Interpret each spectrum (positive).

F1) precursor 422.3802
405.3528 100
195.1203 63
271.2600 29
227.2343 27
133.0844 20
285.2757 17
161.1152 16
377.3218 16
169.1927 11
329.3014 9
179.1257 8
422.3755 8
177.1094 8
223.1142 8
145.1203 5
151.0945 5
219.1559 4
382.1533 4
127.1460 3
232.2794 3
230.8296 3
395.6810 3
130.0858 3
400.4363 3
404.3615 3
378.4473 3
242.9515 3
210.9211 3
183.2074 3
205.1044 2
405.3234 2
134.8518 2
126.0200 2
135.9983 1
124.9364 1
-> Ion formula probably C23H52NO5+. Estimated probability 0.59. RT = 11.3 min.
Ranked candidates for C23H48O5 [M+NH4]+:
0.38 2-[2-[2-(2-pentadecoxyethoxy)ethoxy]ethoxy]ethanol, CCCCCCCCCCCCCCCOCCOCCOCCOCCO
0.62 something else
Peak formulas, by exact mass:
145.1203 C8H17O2+
151.0945 C6H15O4+
161.1152 C8H17O3+
169.1927 C12H25+
179.1257 C8H19O4+
195.1203 C8H19O5+
219.1559 C11H23O4+
227.2343 C15H31O+
329.3014 C20H41O3+
377.3218 C21H45O5+
405.3528 C23H49O5+
422.3755 C23H52NO5+ precursor

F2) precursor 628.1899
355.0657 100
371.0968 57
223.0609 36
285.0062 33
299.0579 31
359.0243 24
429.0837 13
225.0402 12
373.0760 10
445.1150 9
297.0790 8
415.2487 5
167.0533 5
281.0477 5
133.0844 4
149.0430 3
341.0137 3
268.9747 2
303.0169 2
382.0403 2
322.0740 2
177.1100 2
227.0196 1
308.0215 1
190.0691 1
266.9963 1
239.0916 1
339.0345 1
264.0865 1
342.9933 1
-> Reads as siloxane background ion. Estimated probability 0.95. RT = 11.3 min

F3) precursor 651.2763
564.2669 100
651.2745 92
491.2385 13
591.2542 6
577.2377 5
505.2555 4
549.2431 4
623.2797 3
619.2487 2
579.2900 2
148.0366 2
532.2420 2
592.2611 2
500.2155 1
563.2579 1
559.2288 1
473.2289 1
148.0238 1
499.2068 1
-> No confident match or formula. RT = 11.4 min

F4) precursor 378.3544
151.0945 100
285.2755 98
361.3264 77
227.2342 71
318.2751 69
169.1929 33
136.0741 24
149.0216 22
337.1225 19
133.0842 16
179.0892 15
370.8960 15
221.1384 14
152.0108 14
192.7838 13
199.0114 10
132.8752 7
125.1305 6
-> Neutral losses: NH3 to 361.3264. Fragments with one fitting formula: 169.1929 C12H25+, 151.0945 C6H15O4+, 136.0741 C8H10NO+, 133.0842 C6H13O3+, 125.1305 C9H17+. RT = 11.4 min

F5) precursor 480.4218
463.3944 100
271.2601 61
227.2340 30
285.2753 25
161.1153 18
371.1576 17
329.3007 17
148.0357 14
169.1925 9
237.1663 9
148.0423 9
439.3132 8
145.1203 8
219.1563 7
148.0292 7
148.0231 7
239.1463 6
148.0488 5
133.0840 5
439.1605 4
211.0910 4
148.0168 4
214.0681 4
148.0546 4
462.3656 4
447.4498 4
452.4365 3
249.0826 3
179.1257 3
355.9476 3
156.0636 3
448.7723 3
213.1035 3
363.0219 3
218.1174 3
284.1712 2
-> Neutral losses: NH3 to 463.3944. Fragments with one fitting formula: 161.1153 C8H17O3+, 145.1203 C8H17O2+. RT = 11.5 min

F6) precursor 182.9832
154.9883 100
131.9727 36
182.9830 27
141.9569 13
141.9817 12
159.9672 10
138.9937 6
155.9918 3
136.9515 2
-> Reads as inorganic or metal-containing ion. Estimated probability 0.80. RT = 11.6 min

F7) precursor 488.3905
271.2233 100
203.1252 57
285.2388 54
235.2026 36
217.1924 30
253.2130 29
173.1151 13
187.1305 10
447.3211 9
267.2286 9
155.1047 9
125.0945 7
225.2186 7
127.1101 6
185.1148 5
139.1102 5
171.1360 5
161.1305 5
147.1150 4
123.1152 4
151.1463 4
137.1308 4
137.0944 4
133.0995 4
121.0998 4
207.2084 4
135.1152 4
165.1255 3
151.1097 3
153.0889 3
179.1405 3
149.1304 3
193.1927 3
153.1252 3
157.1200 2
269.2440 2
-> Ion C27H54NO6+, likely [M+NH4]+ of C27H50O6; structure open. Estimated probability 0.88. RT = 11.6 min.
Peak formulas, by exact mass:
123.1152 C9H15+
125.0945 C8H13O+
127.1101 C8H15O+
139.1102 C9H15O+
147.1150 C11H15+
151.1463 C11H19+
155.1047 C9H15O2+
161.1305 C12H17+
171.1360 C10H19O2+
173.1151 C9H17O3+
185.1148 C10H17O3+
187.1305 C10H19O3+
203.1252 C10H19O4+
217.1924 C16H25+
225.2186 C15H29O+
235.2026 C16H27O+
253.2130 C16H29O2+
267.2286 C17H31O2+
271.2233 C16H31O3+
285.2388 C17H33O3+

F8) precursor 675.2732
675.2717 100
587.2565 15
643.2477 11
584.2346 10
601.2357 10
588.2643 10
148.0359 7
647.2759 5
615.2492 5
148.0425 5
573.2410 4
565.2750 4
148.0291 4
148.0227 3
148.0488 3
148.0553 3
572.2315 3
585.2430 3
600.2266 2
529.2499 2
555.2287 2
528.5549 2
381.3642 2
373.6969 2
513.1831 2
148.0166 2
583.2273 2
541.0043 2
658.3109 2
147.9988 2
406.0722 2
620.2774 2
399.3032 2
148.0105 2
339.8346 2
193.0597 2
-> Ion C37H40N4NaO7+, likely [M+Na]+ of C37H40N4O7; structure open. Estimated probability 0.87. RT = 11.7 min.
Ranked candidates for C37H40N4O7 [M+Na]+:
0.15 C=Cc1c(C)c2cc3nc(c4c5nc(cc6[nH]c(cc1[nH]2)c(C)c6CC)C(C)=C5C(=O)OC4(OC)C(=O)OC)C(CCC(=O)OC)C3C
0.04 C=Cc1c(C)c2cc3nc(c(C(=O)C(=O)OC)c4nc(cc5[nH]c(cc1[nH]2)c(C)c5CC)C(C)=C4C(=O)OC)C(CCC(=O)OC)C3C (in silico)
0.81 something else
Peak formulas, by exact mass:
147.9988 C5H3NNaO3+
148.0105 C4H3N3NaO2+
148.0227 C4H6NO5+
148.0359 C6H7NNaO2+
148.0488 C7H6N3O+
193.0597 C12H10NaO+
406.0722 C19H15N2NaO7+•
565.2750 C34H37N4O4+
583.2273 C36H31N4O4+
584.2346 C36H35NNaO5+
585.2430 C36H33N4O4+
615.2492 C35H36N4NaO5+
647.2759 C36H40N4NaO6+
675.2717 C37H40N4NaO7+ precursor

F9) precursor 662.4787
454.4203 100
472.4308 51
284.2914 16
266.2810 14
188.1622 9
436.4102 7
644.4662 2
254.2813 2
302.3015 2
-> Ion formula probably C35H68NO10+. Estimated probability 0.64. RT = 11.7 min.
Peak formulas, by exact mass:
188.1622 C10H22NO2+
266.2810 C18H36N+
284.2914 C18H38NO+
436.4102 C28H54NO2+
454.4203 C28H56NO3+
472.4308 C28H58NO4+

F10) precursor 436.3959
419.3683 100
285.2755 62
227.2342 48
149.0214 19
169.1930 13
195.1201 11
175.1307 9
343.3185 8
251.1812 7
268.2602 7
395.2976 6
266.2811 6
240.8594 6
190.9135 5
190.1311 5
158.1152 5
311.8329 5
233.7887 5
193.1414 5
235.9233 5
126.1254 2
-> Neutral losses: NH3 to 419.3683. Fragments with one fitting formula: 169.1930 C12H25+. RT = 11.7 min

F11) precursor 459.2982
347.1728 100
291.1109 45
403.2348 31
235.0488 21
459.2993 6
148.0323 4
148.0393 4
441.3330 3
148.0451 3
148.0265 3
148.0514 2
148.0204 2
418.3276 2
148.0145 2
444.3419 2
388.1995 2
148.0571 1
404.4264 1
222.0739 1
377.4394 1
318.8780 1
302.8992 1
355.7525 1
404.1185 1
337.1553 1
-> Ion C28H44O3P+, likely [M+H]+ of C28H43O3P; structure open. Likely class: Benzene and substituted derivatives. Estimated probability 0.87. RT = 11.8 min.
Ranked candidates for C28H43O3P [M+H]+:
0.49 bis(2,4-ditert-butylphenyl) hydrogen phosphite, CC(C)(C)c1ccc(OP(O)Oc2ccc(C(C)(C)C)cc2C(C)(C)C)c(C(C)(C)C)c1
0.03 bis(3,5-ditert-butylphenyl) hydrogen phosphite, CC(C)(C)c1cc(OP(O)Oc2cc(C(C)(C)C)cc(C(C)(C)C)c2)cc(C(C)(C)C)c1
0.03 bis(3,4-ditert-butylphenyl) hydrogen phosphite, CC(C)(C)c1ccc(OP(O)Oc2ccc(C(C)(C)C)c(C(C)(C)C)c2)cc1C(C)(C)C
0.45 something else
Peak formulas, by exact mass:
235.0488 C12H12O3P+
291.1109 C16H20O3P+
347.1728 C20H28O3P+
403.2348 C24H36O3P+
459.2993 C28H44O3P+ precursor

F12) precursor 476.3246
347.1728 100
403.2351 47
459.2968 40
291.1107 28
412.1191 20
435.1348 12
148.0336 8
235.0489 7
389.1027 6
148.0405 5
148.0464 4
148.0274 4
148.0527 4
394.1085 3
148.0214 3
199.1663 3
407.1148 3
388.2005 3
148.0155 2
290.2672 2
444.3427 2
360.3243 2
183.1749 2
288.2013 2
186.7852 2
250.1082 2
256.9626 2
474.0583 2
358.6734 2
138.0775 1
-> Ion formula probably C28H47NO3P+. Estimated probability 0.72. RT = 11.8 min.
Ranked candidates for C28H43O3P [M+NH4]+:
0.44 bis(2,4-ditert-butylphenyl) hydrogen phosphite, CC(C)(C)c1ccc(OP(O)Oc2ccc(C(C)(C)C)cc2C(C)(C)C)c(C(C)(C)C)c1
0.56 something else
Peak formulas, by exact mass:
235.0489 C12H12O3P+
291.1107 C16H20O3P+
347.1728 C20H28O3P+
403.2351 C24H36O3P+
459.2968 C28H44O3P+

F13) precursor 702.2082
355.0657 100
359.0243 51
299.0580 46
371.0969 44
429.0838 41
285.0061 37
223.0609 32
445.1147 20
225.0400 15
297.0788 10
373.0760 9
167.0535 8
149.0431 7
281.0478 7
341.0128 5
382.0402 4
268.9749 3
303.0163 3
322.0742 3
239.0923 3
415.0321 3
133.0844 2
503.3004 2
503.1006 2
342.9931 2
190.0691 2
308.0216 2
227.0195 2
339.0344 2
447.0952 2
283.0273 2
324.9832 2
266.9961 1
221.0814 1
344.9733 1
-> Reads as siloxane background ion. Estimated probability 0.95. RT = 11.9 min

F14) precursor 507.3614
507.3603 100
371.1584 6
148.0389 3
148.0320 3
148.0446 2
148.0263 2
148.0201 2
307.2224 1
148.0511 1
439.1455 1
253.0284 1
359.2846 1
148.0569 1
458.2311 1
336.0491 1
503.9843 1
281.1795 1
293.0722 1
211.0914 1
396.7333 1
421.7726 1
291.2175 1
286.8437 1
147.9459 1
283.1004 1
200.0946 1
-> Ion formula probably C28H52NaO6+. Another ion of the same compound would help confirm this. RT = 11.9 min

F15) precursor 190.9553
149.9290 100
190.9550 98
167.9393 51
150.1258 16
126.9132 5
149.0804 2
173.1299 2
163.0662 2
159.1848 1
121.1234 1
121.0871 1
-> Reads as inorganic or metal-containing ion. Estimated probability 0.80. RT = 11.9 min

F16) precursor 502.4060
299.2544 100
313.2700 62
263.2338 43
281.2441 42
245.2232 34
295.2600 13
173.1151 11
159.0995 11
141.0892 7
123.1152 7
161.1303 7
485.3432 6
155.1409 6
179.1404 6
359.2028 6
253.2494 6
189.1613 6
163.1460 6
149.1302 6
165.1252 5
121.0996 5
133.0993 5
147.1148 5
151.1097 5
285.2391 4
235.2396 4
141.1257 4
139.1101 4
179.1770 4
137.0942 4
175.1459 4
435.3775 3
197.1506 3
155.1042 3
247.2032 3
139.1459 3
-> Ion formula probably C28H56NO6+. Estimated probability 0.56. RT = 12.0 min.
Peak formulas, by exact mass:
121.0996 C9H13+
123.1152 C9H15+
133.0993 C10H13+
139.1101 C9H15O+
141.0892 C8H13O2+
141.1257 C9H17O+
147.1148 C11H15+
149.1302 C11H17+
151.1097 C10H15O+
155.1409 C10H19O+
159.0995 C8H15O3+
161.1303 C12H17+
163.1460 C12H19+
165.1252 C11H17O+
173.1151 C9H17O3+
179.1404 C12H19O+
189.1613 C14H21+
235.2396 C17H31+
245.2232 C18H29+
253.2494 C17H33O+
263.2338 C18H31O+
281.2441 C18H33O2+
285.2391 C17H33O3+
295.2600 C19H35O2+
299.2544 C18H35O3+
313.2700 C19H37O3+

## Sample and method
Listed for the study as a whole: Synechococcus, environmental samples
Mass spectrometer: Orbitrap Fusion
Preparation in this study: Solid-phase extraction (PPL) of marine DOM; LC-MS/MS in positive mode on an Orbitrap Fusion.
Method: positive mode MS2, Orbitrap Fusion
Material: algal extract diluted in marine DOM
Study: DOM Interlab-LCMS 2021 - lab20
MassIVE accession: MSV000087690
